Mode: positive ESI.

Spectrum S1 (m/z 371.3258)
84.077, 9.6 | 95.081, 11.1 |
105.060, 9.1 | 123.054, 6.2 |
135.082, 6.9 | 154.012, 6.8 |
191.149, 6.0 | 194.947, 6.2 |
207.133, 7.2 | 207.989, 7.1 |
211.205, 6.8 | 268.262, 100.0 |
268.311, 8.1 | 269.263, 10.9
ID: The ion is C21H43N2O3+. This scan alone may not settle the call. Retention time: 6.1 min.
Peaks:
123.054: C6H7N2O+
211.205: C14H27O+
268.262: C17H34NO+

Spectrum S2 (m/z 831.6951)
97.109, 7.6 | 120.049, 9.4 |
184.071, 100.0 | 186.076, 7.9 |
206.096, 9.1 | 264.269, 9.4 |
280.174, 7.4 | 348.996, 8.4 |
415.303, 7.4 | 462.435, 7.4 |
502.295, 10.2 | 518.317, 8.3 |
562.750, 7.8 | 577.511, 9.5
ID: Ion formula probably C47H96N2O7P+. Retention time: 6.8 min.

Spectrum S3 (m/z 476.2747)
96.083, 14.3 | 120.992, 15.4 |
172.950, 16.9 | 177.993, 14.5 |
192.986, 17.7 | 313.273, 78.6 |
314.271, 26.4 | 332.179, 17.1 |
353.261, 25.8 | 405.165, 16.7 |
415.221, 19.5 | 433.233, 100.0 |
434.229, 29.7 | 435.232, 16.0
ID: Likely the lipid LPE 16:0 (C21H44NO7P, [M+Na]+). Retention time: 6.7 min.
Peaks:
192.986: C3H7NaO6P+
313.273: C19H37O3+
415.221: C19H37NaO6P+ loss of C2H7NO
433.233: C19H39NaO7P+ loss of C2H5N
434.229: C18H38NNaO7P+ loss of C3H6

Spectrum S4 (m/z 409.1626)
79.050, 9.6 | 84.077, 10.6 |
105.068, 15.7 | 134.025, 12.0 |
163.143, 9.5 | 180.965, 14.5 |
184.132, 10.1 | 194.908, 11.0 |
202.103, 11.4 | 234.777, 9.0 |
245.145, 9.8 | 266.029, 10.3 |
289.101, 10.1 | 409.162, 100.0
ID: Ion formula probably C22H26NaO6+. This scan alone may not settle the call. Retention time: 5.6 min.

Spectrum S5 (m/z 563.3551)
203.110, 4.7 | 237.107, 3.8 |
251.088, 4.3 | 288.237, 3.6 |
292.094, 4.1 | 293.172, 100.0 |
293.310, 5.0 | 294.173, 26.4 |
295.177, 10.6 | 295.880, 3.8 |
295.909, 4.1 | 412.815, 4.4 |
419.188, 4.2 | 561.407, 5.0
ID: Ion formula probably C30H52NaO8+. Retention time: 7.6 min.
Peaks:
251.088: C11H16NaO5+

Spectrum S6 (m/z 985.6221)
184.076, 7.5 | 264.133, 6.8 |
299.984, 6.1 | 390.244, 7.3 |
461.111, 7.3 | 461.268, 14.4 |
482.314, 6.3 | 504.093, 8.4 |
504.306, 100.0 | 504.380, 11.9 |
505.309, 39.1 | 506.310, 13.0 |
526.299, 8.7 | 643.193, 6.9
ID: Ion formula probably C46H96N2NaO14P2+. This scan alone may not settle the call. Retention time: 7.4 min.

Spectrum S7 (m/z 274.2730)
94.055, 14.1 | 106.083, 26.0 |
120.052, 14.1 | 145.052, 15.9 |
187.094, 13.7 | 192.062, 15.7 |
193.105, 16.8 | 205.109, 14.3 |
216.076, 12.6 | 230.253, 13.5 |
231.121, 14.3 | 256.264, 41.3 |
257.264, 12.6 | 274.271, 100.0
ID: Ion formula probably C16H36NO2+. Much of the strong signal is not assigned to this ion. Retention time: 5.6 min.

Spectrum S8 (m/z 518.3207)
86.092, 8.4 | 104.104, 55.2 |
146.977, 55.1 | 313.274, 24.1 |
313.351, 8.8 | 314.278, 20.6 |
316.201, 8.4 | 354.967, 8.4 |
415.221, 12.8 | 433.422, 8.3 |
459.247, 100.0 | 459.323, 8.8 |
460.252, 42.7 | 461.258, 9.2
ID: A weak lead: LPC 16:0, C24H50NO7P, [M+Na]+. This scan alone may not settle the call. Retention time: 6.7 min.
Peaks:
313.274: C19H37O3+
415.221: C19H37NaO6P+
459.247: C21H41NaO7P+ loss of C3H9N
459.323: C23H49NaO5P+ loss of CHNO2

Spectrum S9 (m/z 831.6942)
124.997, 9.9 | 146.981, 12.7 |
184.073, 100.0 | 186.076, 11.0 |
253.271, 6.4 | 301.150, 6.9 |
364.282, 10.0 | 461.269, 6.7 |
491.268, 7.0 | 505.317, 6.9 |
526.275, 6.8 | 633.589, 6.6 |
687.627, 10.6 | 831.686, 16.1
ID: Likely the lipid SM 42:1;O3 (C47H95N2O7P, [M+H]+). Retention time: 7.4 min.
Peaks:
124.997: C4HN2O3+
301.150: C10H26N2O6P+
364.282: C22H38NO3+
831.686: precursor

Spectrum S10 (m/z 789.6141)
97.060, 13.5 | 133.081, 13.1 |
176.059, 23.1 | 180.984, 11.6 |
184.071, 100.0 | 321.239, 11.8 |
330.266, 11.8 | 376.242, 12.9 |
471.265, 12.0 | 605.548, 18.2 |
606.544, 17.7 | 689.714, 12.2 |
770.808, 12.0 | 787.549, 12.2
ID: Ion formula probably C43H86N2O8P+. Retention time: 7.1 min.

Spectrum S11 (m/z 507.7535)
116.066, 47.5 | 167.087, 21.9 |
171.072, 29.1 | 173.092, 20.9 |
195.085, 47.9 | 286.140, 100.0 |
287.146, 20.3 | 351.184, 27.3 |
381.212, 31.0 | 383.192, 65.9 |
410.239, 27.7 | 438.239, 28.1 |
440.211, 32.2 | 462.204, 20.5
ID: Unassigned. Retention time: 3.0 min.

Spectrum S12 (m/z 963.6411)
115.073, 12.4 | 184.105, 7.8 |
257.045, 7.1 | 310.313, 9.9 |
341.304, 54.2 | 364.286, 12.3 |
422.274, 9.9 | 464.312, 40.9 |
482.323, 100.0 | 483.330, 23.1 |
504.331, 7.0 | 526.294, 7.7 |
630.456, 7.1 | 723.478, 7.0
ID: Ion formula probably C46H97N2O14P2+. This scan alone may not settle the call. Retention time: 7.4 min.
Peaks:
341.304: C21H41O3+

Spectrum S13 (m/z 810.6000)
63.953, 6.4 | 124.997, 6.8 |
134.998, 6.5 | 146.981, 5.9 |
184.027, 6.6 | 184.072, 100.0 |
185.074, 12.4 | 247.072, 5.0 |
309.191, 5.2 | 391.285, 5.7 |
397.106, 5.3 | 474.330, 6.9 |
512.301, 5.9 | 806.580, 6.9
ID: C46H85NO8P+; most likely C46H84NO8P as [M+H]+. No structure assigned. Class: Glycerophospholipids. Retention time: 7.6 min.
Peaks:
247.072: C10H16O5P+
391.285: C24H39O4+
474.330: C25H49NO5P+

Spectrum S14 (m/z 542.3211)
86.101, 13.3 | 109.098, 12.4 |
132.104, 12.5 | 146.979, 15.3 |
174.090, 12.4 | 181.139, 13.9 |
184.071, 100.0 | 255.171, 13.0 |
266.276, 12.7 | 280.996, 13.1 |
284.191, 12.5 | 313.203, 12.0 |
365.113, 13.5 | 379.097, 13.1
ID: Ion formula probably C28H49NO7P+. This scan alone may not settle the call. Retention time: 6.5 min.

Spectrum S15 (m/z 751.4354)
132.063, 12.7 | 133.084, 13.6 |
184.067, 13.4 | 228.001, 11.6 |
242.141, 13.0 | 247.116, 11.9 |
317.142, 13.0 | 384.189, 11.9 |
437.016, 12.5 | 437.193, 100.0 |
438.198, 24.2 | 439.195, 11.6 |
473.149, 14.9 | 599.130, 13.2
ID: Unknown. Retention time: 6.2 min.

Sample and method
Organism listed for the study: Homo sapiens
MS platform: maXis
Preparation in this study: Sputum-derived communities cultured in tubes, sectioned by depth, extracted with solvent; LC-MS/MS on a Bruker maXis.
Treatment: untreated
Material: sputum culture section
Study: 3D WinCF Tubes
Repository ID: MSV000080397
